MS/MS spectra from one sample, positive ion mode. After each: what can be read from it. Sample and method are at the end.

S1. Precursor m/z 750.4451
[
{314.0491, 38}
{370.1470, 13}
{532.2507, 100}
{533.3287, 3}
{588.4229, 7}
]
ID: Tentative composition C44H61N3NaO6+. This scan alone may not settle the call. Retention time: 1742 s.

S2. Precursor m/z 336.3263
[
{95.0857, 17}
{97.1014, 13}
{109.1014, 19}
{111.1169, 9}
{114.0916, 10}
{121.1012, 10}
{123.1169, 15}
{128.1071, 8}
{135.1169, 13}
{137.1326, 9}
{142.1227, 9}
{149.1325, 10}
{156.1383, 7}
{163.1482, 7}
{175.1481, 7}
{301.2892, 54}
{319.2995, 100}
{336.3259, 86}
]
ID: A weak lead: FA 22:2 amide, C22H41NO, [M+H]+. Confidence 0.63. Retention time: 1752 s.
Peak formulas, by exact mass: 336.3259 = precursor; 319.2995 = C22H39O+ loss of NH3; 301.2892 = C22H37+ loss of H2O + NH3; 175.1481 = C13H19+; 163.1482 = C12H19+; 156.1383 = C9H18NO+; 149.1325 = C11H17+; 142.1227 = C8H16NO+; 137.1326 = C10H17+; 135.1169 = C10H15+; 128.1071 = C7H14NO+; 123.1169 = C9H15+; 121.1012 = C9H13+; 114.0916 = C6H12NO+; 111.1169 = C8H15+; 109.1014 = C8H13+; 97.1014 = C7H13+; 95.0857 = C7H11+

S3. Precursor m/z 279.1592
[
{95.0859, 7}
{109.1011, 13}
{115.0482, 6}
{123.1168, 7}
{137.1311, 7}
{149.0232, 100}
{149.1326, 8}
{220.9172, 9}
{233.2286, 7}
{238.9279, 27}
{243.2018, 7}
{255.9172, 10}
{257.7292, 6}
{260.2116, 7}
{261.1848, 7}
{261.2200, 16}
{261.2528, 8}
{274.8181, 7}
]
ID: Ion C16H23O4+, likely [M+H]+ of C16H22O4; structure open. This scan alone may not settle the call. Confidence 0.91. Retention time: 1753 s.
Peak formulas, by exact mass: 149.1326 = C11H17+; 149.0232 = C8H5O3+; 123.1168 = C9H15+; 109.1011 = C8H13+; 95.0859 = C7H11+
Chance of each structure for C16H22O4 [M+H]+: Dibutyl phthalate, CCCCOC(=O)c1ccccc1C(=O)OCCCC (0.27); Octyl hydrogen phthalate, CCCCCCCCOC(=O)c1ccccc1C(=O)O (0.03); Diisobutyl phthalate, CC(C)COC(=O)c1ccccc1C(=O)OCC(C)C (0.03); not listed (0.67)

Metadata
Organism or sample type: Homo sapiens
Instrument: LTQ Orbitrap Velos
Treatment: mock infection
Method: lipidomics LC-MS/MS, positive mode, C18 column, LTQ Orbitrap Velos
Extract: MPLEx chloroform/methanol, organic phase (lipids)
Time: 7 h
Material: cultured lung cells, lipid extract
Strain: Calu-3
Title: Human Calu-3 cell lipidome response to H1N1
